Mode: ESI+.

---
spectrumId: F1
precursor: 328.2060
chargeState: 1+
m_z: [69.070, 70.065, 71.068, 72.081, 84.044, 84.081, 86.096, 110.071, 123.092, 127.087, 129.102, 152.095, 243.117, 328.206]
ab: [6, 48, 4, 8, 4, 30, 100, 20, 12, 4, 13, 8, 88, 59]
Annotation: Candidate ion formulas, none certain: C24H26N+ 0.51; C16H30N3O2S+ 0.16. Under C24H26N+: fragment formulas: 243.117 C19H15+, 86.096 C5H12N+, 84.081 C5H10N+, 72.081 C4H10N+, 70.065 C4H8N+, 69.070 C5H9+. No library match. Observed at 66 s.

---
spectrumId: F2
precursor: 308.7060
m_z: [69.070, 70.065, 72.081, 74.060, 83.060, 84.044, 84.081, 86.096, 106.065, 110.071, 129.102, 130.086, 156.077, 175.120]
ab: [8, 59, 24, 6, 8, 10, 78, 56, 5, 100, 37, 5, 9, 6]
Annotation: By mass alone: 106.065 C7H8N+, 86.096 C5H12N+, 84.081 C5H10N+, 84.044 C4H6NO+, 83.060 C4H7N2+, 74.060 C3H8NO+, 72.081 C4H10N+, 70.065 C4H8N+, 69.070 C5H9+. No confident formula. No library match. Observed at 63 s.

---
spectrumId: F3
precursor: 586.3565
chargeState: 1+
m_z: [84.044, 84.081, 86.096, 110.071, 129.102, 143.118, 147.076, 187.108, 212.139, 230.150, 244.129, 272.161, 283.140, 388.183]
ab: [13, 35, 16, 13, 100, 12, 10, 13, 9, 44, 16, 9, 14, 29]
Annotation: Ion formula probably C26H48N7O8+. Observed at 108 s.
Peak assignments: 388.183 C15H26N5O7+; 283.140 C12H19N4O4+; 272.161 C12H22N3O4+; 244.129 C10H18N3O4+; 230.150 C10H20N3O3+; 212.139 C10H18N3O2+; 187.108 C8H15N2O3+; 147.076 C5H11N2O3+; 143.118 C7H15N2O+; 129.102 C6H13N2O+; 110.071 C5H8N3+; 86.096 C5H12N+; 84.081 C5H10N+; 84.044 C4H6NO+

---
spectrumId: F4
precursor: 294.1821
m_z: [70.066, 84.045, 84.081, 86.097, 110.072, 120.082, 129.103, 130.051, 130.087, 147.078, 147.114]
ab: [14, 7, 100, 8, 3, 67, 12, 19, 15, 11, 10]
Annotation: [M+H]+ of C15H23N3O3; a weak lead is Lysylphenylalanine, NCCCCC(N)C(=O)NC(Cc1ccccc1)C(=O)O or something close to it. Class: Carboxylic acids and derivatives. This scan alone may not settle the call. Observed at 86 s.
Chance of each structure for C15H23N3O3 [M+H]+: Lysylphenylalanine, NCCCCC(N)C(=O)NC(Cc1ccccc1)C(=O)O (53%); phenylalanyllysine, NCCCCC(NC(=O)C(N)Cc1ccccc1)C(=O)O (5%); not listed (42%)
Peak assignments: 130.087 C6H12NO2+; 130.051 C5H8NO3+; 129.103 C6H13N2O+; 120.082 C8H10N+; 86.097 C5H12N+; 84.081 C5H10N+; 84.045 C4H6NO+; 70.066 C4H8N+

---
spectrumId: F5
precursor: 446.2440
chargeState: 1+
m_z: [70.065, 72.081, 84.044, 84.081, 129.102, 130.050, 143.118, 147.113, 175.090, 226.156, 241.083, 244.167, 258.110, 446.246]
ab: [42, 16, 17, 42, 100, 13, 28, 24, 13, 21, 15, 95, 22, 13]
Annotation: Likely formula C19H35N5O5S ([M+H]+, ion C19H36N5O5S+). Observed at 86 s.
Chance of each structure for C19H35N5O5S [M+H]+: CSCCC(N)C(=O)NC(C)C(=O)N1CCCC1C(=O)NC(CCCCN)C(=O)O (in silico) (7%); CSCCC(NC(=O)C(C)N)C(=O)N1CCCC1C(=O)NC(CCCCN)C(=O)O (in silico) (3%); not listed (90%)
Peak assignments: 446.246 C19H36N5O5S+ (precursor); 258.110 C10H16N3O5+; 244.167 C11H22N3O3+; 241.083 C10H13N2O5+; 226.156 C11H20N3O2+; 175.090 C7H15N2OS+; 147.113 C6H15N2O2+; 143.118 C7H15N2O+; 130.050 C5H8NO3+; 129.102 C6H13N2O+; 84.081 C5H10N+; 84.044 C4H6NO+; 72.081 C4H10N+; 70.065 C4H8N+

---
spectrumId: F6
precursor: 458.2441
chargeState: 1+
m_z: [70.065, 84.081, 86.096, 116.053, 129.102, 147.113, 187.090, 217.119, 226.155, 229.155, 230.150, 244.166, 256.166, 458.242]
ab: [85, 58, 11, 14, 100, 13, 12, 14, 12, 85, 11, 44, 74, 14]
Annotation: Likely formula C20H35N5O5S ([M+H]+, ion C20H36N5O5S+). Observed at 102 s.
Peak assignments: 458.242 C20H36N5O5S+ (precursor); 256.166 C12H22N3O3+; 244.166 C11H22N3O3+; 230.150 C10H20N3O3+; 229.155 C11H21N2O3+; 226.155 C11H20N3O2+; 217.119 C9H17N2O4+; 187.090 C8H15N2OS+; 147.113 C6H15N2O2+; 129.102 C6H13N2O+; 116.053 C5H10NS+; 86.096 C5H12N+; 84.081 C5H10N+; 70.065 C4H8N+

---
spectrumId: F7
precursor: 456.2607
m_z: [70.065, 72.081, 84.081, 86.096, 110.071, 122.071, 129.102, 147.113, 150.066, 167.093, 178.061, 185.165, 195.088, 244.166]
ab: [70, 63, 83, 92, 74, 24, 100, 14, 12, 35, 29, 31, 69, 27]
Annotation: By mass alone: 167.093 C7H11N4O+, 147.113 C6H15N2O2+, 129.102 C6H13N2O+, 122.071 C6H8N3+, 110.071 C5H8N3+, 86.096 C5H12N+, 84.081 C5H10N+, 72.081 C4H10N+, 70.065 C4H8N+. Candidate ion formulas, none certain: C24H34N5O4+ 0.10. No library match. Observed at 93 s.

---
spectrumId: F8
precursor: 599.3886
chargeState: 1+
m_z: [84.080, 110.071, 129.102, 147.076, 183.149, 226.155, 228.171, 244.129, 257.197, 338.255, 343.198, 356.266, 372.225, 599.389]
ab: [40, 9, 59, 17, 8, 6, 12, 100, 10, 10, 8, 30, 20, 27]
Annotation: By mass alone: 147.076 C5H11N2O3+, 110.071 C5H8N3+, 84.080 C5H10N+. No confident formula. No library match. Observed at 62 s.

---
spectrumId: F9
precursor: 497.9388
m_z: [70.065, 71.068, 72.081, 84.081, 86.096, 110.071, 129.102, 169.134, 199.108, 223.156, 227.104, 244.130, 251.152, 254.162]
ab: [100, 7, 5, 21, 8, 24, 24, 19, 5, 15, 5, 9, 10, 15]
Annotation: By mass alone: 169.134 C9H17N2O+, 129.102 C6H13N2O+, 110.071 C5H8N3+, 86.096 C5H12N+, 84.081 C5H10N+, 72.081 C4H10N+, 70.065 C4H8N+. No confident formula. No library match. Observed at 73 s.

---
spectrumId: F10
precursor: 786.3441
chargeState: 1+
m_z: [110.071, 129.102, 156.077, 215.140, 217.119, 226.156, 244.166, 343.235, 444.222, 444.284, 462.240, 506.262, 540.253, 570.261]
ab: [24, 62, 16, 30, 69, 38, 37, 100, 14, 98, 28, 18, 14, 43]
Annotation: By mass alone: 156.077 C6H10N3O2+, 129.102 C6H13N2O+, 110.071 C5H8N3+. No confident formula. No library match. Observed at 64 s.

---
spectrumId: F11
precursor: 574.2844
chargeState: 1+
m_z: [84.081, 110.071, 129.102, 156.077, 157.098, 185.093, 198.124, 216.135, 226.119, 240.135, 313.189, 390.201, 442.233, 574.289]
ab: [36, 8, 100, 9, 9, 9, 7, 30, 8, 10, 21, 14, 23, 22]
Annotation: By mass alone: 157.098 C7H13N2O2+, 156.077 C6H10N3O2+, 129.102 C6H13N2O+, 110.071 C5H8N3+, 84.081 C5H10N+. No confident formula. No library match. Observed at 85 s.

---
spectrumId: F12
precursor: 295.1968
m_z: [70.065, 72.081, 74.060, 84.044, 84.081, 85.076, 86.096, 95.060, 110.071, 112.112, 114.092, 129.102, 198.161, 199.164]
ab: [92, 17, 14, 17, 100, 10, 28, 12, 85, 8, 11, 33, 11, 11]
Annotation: By mass alone: 129.102 C6H13N2O+, 114.092 C6H12NO+, 112.112 C7H14N+, 110.071 C5H8N3+, 95.060 C5H7N2+, 86.096 C5H12N+, 85.076 C4H9N2+, 84.081 C5H10N+, 84.044 C4H6NO+, 74.060 C3H8NO+, 72.081 C4H10N+, 70.065 C4H8N+. No confident formula. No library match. Observed at 61 s.

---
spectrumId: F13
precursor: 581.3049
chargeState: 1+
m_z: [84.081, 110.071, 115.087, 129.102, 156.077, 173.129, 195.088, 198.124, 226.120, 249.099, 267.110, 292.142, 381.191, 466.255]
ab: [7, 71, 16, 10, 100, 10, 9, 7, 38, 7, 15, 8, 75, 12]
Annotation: By mass alone: 129.102 C6H13N2O+, 115.087 C5H11N2O+, 110.071 C5H8N3+, 84.081 C5H10N+. No confident formula. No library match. Observed at 84 s.

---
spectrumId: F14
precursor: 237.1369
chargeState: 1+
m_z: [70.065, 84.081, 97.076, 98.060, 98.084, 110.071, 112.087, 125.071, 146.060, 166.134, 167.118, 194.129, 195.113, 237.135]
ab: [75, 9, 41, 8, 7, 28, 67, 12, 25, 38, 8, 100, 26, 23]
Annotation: Likely formula C11H16N4O2 ([M+H]+, ion C11H17N4O2+). Observed at 75 s.
Peak assignments: 237.135 C11H17N4O2+ (precursor); 195.113 C10H15N2O2+ (loss of CH2N2); 194.129 C10H16N3O+ (loss of HNCO); 167.118 C9H15N2O+ (loss of C2H2N2O); 166.134 C9H16N3+ (loss of C2HNO2); 146.060 C9H8NO+ (loss of C2H9N3O); 125.071 C6H9N2O+; 112.087 C5H10N3+; 110.071 C5H8N3+; 98.060 C5H8NO+; 97.076 C5H9N2+; 84.081 C5H10N+; 70.065 C4H8N+

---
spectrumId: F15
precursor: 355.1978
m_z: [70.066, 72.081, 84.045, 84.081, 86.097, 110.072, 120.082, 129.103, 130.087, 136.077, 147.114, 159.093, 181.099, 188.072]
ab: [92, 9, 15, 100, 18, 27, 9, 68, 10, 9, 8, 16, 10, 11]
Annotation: Likely formula C16H26N4O5 ([M+H]+, ion C16H27N4O5+). Observed at 90 s.
Peak assignments: 129.103 C6H13N2O+; 120.082 C8H10N+; 110.072 C5H8N3+; 86.097 C5H12N+; 84.081 C5H10N+; 84.045 C4H6NO+; 72.081 C4H10N+; 70.066 C4H8N+

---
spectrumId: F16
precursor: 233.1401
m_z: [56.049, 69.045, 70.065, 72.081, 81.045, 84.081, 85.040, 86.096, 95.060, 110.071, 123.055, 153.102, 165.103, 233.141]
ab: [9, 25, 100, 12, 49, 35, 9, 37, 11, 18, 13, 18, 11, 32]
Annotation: Ion formula probably C12H17N4O+. Observed at 83 s.
Peak assignments: 233.141 C12H17N4O+ (precursor); 165.103 C9H13N2O+ (loss of C3H4N2); 153.102 C8H13N2O+ (loss of C4H4N2); 123.055 C6H7N2O+; 110.071 C5H8N3+; 95.060 C5H7N2+; 86.096 C5H12N+; 85.040 C3H5N2O+; 84.081 C5H10N+; 81.045 C4H5N2+; 72.081 C4H10N+; 70.065 C4H8N+; 69.045 C3H5N2+; 56.049 C3H6N+

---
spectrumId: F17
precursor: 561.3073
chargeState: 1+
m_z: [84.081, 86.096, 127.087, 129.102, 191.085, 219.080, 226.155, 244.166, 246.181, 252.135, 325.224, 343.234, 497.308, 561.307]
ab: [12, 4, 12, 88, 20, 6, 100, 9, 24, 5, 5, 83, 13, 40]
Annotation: Ion formula probably C24H45N6O7S+. Observed at 102 s.
Peak assignments: 561.307 C24H45N6O7S+ (precursor); 497.308 C23H41N6O6+ (loss of CH4OS); 343.234 C16H31N4O4+; 252.135 C12H18N3O3+; 246.181 C11H24N3O3+; 244.166 C11H22N3O3+; 226.155 C11H20N3O2+; 129.102 C6H13N2O+; 127.087 C6H11N2O+; 86.096 C5H12N+; 84.081 C5H10N+

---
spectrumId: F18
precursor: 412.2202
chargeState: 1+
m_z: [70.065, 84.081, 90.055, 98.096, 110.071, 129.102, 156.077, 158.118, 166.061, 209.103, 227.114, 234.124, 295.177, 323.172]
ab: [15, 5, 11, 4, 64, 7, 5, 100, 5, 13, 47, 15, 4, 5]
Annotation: Likely formula C18H29N5O6 ([M+H]+, ion C18H30N5O6+). Observed at 104 s.
Chance of each structure for C18H29N5O6 [M+H]+: CC(O)CC(=O)NC(C(=O)NC(Cc1cnc[nH]1)C(=O)NC(C)C(=O)O)C(C)C (in silico) (13%); not listed (87%)
Peak assignments: 323.172 C15H23N4O4+ (loss of C3H7NO2); 234.124 C12H16N3O2+; 227.114 C9H15N4O3+; 209.103 C9H13N4O2+; 166.061 C7H8N3O2+; 158.118 C8H16NO2+; 156.077 C6H10N3O2+; 129.102 C6H13N2O+; 110.071 C5H8N3+; 90.055 C3H8NO2+; 84.081 C5H10N+; 70.065 C4H8N+

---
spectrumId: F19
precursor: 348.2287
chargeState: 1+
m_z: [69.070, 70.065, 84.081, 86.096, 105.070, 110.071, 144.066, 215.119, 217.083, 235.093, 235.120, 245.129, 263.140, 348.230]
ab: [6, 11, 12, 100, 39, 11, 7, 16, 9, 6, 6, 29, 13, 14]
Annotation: Candidate ion formulas, none certain: C19H30N3O3+ 0.63. The first would be C19H29N3O3 as [M+H]+. Under C19H30N3O3+: fragment formulas: 263.140 C14H19N2O3+, 245.129 C14H17N2O2+, 215.119 C13H15N2O+, 144.066 C6H10NO3+, 110.071 C5H8N3+, 105.070 C8H9+, 86.096 C5H12N+, 84.081 C5H10N+, 70.065 C4H8N+, 69.070 C5H9+. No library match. Observed at 74 s.

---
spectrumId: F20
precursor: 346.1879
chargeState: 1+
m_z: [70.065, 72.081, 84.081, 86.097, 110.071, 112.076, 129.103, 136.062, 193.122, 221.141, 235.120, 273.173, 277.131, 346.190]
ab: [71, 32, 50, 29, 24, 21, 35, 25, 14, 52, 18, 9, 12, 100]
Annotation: Ion formula probably C17H24N5O3+. Observed at 88 s.
Peak assignments: 346.190 C17H24N5O3+ (precursor); 193.122 C12H17O2+; 136.062 C5H6N5+; 129.103 C6H13N2O+; 112.076 C6H10NO+; 110.071 C5H8N3+; 86.097 C5H12N+; 84.081 C5H10N+; 72.081 C4H10N+; 70.065 C4H8N+

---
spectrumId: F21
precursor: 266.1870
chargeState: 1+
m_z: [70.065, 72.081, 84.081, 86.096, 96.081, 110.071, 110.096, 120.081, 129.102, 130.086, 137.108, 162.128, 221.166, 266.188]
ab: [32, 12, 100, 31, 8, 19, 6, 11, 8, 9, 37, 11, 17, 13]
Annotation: Neutral losses: CH3NO to 221.166. Candidate ion formulas, none certain: C14H24N3O2+ 0.69. The first would be C14H23N3O2 as [M+H]+. Under C14H24N3O2+: main product ions: 221.166 C13H21N2O+, 162.128 C11H16N+, 137.108 C8H13N2+, 130.086 C6H12NO2+, 129.102 C6H13N2O+, 120.081 C8H10N+, 110.096 C7H12N+, 110.071 C5H8N3+, 96.081 C6H10N+, 86.096 C5H12N+, 84.081 C5H10N+, 72.081 C4H10N+, 70.065 C4H8N+. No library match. Observed at 67 s.

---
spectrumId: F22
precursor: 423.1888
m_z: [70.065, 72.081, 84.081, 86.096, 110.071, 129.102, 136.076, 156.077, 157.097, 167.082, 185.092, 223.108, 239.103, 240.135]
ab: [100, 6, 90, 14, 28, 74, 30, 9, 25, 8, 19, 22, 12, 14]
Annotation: By mass alone: 167.082 C8H11N2O2+, 157.097 C7H13N2O2+, 156.077 C6H10N3O2+, 136.076 C8H10NO+, 129.102 C6H13N2O+, 110.071 C5H8N3+, 86.096 C5H12N+, 84.081 C5H10N+, 72.081 C4H10N+, 70.065 C4H8N+. Candidate ion formulas, none certain: C19H27N4O7+ 0.25. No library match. Observed at 99 s.

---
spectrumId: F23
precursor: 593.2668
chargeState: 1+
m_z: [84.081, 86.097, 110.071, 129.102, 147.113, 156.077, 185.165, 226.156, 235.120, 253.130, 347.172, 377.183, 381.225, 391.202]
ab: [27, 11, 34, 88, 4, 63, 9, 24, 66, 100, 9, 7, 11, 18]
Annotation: By mass alone: 156.077 C6H10N3O2+, 129.102 C6H13N2O+, 110.071 C5H8N3+, 86.097 C5H12N+, 84.081 C5H10N+. No confident formula. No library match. Observed at 64 s.

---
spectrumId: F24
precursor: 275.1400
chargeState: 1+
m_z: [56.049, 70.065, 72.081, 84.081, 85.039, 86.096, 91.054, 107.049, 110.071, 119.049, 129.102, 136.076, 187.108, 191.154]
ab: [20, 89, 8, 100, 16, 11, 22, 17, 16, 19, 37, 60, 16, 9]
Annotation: Ion formula probably C15H19N2O3+. Observed at 70 s.
Peak assignments: 191.154 C12H19N2+ (loss of C3O3); 187.108 C8H15N2O3+ (loss of C7H4); 136.076 C8H10NO+; 129.102 C6H13N2O+; 119.049 C8H7O+; 107.049 C7H7O+; 91.054 C7H7+; 86.096 C5H12N+; 85.039 C3H5N2O+; 84.081 C5H10N+; 72.081 C4H10N+; 70.065 C4H8N+; 56.049 C3H6N+

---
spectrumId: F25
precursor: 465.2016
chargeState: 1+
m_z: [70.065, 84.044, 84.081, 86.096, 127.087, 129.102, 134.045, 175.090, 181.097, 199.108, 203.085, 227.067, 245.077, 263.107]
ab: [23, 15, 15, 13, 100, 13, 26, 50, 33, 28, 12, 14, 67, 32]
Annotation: Likely formula C18H32N4O8S ([M+H]+, ion C18H33N4O8S+). This scan alone may not settle the call. Observed at 80 s.
Peak assignments: 263.107 C10H19N2O4S+; 245.077 C9H13N2O6+; 227.067 C9H11N2O5+; 199.108 C9H15N2O3+; 181.097 C9H13N2O2+; 175.090 C7H15N2OS+; 134.045 C4H8NO4+; 129.102 C6H13N2O+; 127.087 C6H11N2O+; 86.096 C5H12N+; 84.081 C5H10N+; 84.044 C4H6NO+; 70.065 C4H8N+

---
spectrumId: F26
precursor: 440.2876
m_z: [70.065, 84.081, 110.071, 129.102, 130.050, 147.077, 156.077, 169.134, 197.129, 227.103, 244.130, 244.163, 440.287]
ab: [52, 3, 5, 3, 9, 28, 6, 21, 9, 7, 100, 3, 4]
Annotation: Ion formula probably C21H38N5O5+. Observed at 81 s.
Chance of each structure for C21H37N5O5 [M+H]+: CC(C)C(N)C(=O)N1CCCC1C(=O)NC(CCCCN)C(=O)N1CCCC1C(=O)O (in silico) (5%); CC(C)C(N)C(=O)N1CCCC1C(=O)N1CCCC1C(=O)NC(CCCCN)C(=O)O (in silico) (4%); CC(C)C(NC(=O)C1CCCN1)C(=O)N1CCCC1C(=O)NC(CCCCN)C(=O)O (in silico) (3%); not listed (88%)
Peak assignments: 440.287 C21H38N5O5+ (precursor); 244.130 C10H18N3O4+; 227.103 C10H15N2O4+; 197.129 C10H17N2O2+; 169.134 C9H17N2O+; 156.077 C6H10N3O2+; 147.077 C5H11N2O3+; 130.050 C5H8NO3+; 110.071 C5H8N3+; 70.065 C4H8N+

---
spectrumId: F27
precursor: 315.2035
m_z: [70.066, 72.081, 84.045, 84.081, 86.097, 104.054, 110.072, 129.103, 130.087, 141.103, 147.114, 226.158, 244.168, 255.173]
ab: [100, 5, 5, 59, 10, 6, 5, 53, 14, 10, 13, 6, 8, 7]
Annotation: [M+H]+ of C14H26N4O4; probably alanylprolyllysine, CC(N)C(=O)N1CCCC1C(=O)NC(CCCCN)C(=O)O or a near isomer. Observed at 87 s.
Peak assignments: 130.087 C6H12NO2+; 129.103 C6H13N2O+; 110.072 C5H8N3+; 86.097 C5H12N+; 84.081 C5H10N+; 84.045 C4H6NO+; 72.081 C4H10N+; 70.066 C4H8N+

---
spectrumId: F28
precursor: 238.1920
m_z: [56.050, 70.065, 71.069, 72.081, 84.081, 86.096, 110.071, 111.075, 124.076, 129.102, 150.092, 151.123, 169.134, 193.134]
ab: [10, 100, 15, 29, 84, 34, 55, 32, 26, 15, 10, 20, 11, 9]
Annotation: By mass alone: 169.134 C9H17N2O+, 151.123 C9H15N2+, 150.092 C9H12NO+, 129.102 C6H13N2O+, 124.076 C7H10NO+, 110.071 C5H8N3+, 86.096 C5H12N+, 84.081 C5H10N+, 72.081 C4H10N+, 70.065 C4H8N+, 56.050 C3H6N+. Candidate ion formulas, none certain: C13H24N3O+ 0.30. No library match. Observed at 64 s.

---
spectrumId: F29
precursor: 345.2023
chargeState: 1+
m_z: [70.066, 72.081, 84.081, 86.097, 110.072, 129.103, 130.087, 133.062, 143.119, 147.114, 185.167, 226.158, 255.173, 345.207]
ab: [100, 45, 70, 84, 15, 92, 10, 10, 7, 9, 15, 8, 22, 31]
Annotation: By mass alone: 86.097 C5H12N+, 84.081 C5H10N+, 72.081 C4H10N+, 70.066 C4H8N+. No confident formula. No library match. Observed at 82 s.

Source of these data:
Species: Escherichia coli
Acquired on: Orbitrap ID-X
Sample metadata: extract: XAD resin; method: Orbitrap ID-X LC-MS/MS; medium: LB
Title: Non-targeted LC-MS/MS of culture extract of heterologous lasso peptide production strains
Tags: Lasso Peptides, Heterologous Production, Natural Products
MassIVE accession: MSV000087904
